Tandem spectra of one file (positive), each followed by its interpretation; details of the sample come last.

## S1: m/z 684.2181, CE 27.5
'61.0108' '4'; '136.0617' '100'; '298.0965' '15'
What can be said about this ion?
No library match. Tentative formulas, best first: C28H38N5O13S+ 0.13. By mass alone: 136.0617 C5H6N5+.

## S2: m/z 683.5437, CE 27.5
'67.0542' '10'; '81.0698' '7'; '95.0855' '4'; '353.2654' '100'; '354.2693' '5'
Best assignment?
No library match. No confident formula. By mass alone: 81.0698 C6H9+, 67.0542 C5H7+.

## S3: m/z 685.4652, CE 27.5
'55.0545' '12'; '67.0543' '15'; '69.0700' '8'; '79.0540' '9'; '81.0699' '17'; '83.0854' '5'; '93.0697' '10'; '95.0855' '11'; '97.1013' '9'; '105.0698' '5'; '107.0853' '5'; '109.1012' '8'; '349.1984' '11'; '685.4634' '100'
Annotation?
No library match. Tentative formulas, best first: C39H66NaO8+ 0.27; C41H65O8+ 0.11. By mass alone: 109.1012 C8H13+, 107.0853 C8H11+, 105.0698 C8H9+, 97.1013 C7H13+, 95.0855 C7H11+, 93.0697 C7H9+, 83.0854 C6H11+, 81.0699 C6H9+, 79.0540 C6H7+, 69.0700 C5H9+, 67.0543 C5H7+, 55.0545 C4H7+.

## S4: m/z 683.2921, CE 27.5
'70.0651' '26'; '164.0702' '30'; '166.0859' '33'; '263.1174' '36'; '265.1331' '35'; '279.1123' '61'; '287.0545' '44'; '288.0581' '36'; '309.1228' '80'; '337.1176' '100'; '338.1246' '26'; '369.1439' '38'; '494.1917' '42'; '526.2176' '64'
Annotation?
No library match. No confident formula. By mass alone: 70.0651 C4H8N+.

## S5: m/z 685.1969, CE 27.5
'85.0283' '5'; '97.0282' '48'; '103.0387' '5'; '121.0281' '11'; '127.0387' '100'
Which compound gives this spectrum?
Tentative composition C30H37O18+.
Assigned peaks: 127.0387 = C6H7O3+ | 121.0281 = C7H5O2+ | 103.0387 = C4H7O3+ | 97.0282 = C5H5O2+ | 85.0283 = C4H5O2+

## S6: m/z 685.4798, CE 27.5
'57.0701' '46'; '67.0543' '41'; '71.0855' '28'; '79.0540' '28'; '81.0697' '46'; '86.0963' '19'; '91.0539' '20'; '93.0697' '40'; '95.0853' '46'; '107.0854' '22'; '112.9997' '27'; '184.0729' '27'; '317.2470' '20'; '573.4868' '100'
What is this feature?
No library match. Tentative formulas, best first: C40H65N2O7+ 0.09. By mass alone: 107.0854 C8H11+, 95.0853 C7H11+, 93.0697 C7H9+, 91.0539 C7H7+, 86.0963 C5H12N+, 81.0697 C6H9+, 79.0540 C6H7+, 71.0855 C5H11+, 67.0543 C5H7+, 57.0701 C4H9+.

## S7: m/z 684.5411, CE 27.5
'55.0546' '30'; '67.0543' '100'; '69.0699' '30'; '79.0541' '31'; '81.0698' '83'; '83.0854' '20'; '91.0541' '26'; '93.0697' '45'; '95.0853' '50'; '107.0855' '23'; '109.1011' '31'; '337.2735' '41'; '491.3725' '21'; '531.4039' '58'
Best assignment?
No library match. No confident formula. By mass alone: 109.1011 C8H13+, 107.0855 C8H11+, 95.0853 C7H11+, 93.0697 C7H9+, 91.0541 C7H7+, 83.0854 C6H11+, 81.0698 C6H9+, 79.0541 C6H7+, 69.0699 C5H9+, 67.0543 C5H7+, 55.0546 C4H7+.

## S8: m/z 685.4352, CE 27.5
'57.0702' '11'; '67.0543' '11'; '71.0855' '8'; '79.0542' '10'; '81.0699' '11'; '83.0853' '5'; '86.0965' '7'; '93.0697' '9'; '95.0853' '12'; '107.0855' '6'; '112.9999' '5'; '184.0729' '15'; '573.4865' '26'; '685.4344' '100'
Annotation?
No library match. No confident formula. By mass alone: 107.0855 C8H11+, 95.0853 C7H11+, 93.0697 C7H9+, 86.0965 C5H12N+, 83.0853 C6H11+, 81.0699 C6H9+, 79.0542 C6H7+, 71.0855 C5H11+, 67.0543 C5H7+, 57.0702 C4H9+.

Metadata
Study organism: Glycine max
MS platform: Q Exactive
Dataset: Reference metabolome of Glycine max, several tissues, redundant spectra removed
